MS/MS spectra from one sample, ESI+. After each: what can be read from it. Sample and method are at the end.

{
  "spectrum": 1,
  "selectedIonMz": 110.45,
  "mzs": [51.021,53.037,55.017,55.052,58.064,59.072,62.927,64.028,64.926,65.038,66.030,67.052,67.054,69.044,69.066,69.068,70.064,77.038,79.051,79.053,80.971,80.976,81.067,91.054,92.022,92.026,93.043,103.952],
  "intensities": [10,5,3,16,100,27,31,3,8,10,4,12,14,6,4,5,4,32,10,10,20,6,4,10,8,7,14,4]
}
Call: Formula: undetermined. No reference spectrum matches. Retention time: 979 s.

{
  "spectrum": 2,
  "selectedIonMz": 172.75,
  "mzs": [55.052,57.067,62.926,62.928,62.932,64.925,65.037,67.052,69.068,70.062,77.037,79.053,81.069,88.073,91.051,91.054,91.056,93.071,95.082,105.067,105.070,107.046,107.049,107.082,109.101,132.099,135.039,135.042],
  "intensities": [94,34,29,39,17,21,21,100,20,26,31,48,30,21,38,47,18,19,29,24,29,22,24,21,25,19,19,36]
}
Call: Formula: undetermined. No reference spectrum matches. Retention time: 979 s.

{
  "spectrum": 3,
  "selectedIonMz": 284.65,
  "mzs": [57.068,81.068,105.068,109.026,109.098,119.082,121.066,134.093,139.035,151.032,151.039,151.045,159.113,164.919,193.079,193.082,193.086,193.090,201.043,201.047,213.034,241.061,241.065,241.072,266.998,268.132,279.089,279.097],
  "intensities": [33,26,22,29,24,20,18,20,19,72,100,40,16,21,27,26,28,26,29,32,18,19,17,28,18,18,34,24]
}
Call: Formula: undetermined. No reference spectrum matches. Retention time: 979 s.

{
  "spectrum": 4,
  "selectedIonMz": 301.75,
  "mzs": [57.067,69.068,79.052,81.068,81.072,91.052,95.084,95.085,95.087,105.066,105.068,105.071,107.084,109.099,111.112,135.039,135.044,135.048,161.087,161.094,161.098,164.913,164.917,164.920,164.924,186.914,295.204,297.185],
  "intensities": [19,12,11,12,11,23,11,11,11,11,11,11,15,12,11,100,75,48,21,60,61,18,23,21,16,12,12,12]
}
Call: By mass alone: 95.085 C7H11+. Formula: undetermined. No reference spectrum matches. Retention time: 979 s.

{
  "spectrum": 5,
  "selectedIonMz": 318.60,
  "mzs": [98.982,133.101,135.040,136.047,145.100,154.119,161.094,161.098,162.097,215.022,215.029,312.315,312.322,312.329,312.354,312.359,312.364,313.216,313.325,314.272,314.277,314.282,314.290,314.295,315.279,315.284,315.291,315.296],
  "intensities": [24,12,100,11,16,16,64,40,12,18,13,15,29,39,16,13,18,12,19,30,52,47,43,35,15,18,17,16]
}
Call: Formula: undetermined. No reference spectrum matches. Retention time: 979 s.

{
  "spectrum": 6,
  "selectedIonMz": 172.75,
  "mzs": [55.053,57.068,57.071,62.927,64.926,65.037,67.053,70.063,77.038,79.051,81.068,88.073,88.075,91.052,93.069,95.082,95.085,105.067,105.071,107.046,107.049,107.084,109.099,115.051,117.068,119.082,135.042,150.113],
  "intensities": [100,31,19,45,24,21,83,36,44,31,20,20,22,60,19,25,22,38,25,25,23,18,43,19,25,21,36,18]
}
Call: Formula: undetermined. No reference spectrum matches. Retention time: 979 s.

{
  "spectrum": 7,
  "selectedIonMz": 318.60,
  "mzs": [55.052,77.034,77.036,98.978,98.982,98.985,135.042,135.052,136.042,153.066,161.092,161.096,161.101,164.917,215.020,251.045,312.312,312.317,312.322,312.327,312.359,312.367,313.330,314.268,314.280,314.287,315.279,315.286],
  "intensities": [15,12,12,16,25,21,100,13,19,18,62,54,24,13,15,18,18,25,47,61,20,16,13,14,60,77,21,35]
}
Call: Formula: undetermined. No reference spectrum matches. Retention time: 980 s.

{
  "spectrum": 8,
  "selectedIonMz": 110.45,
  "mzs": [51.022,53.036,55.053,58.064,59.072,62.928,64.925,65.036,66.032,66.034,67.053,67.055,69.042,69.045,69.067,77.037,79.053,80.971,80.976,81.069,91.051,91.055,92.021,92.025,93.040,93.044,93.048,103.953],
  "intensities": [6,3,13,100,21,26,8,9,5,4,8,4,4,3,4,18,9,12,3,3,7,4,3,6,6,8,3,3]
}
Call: Formula: undetermined. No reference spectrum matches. Retention time: 980 s.

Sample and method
Source given for the study: Water
Preparation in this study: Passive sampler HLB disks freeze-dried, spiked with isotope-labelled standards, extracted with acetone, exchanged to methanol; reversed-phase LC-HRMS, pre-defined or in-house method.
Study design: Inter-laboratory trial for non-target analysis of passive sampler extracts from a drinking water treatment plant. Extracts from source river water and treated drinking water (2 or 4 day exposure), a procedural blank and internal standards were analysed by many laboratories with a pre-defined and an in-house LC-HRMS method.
Material: river water passive sampler extract
Method: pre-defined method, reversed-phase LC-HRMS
Keywords: Network
Accession: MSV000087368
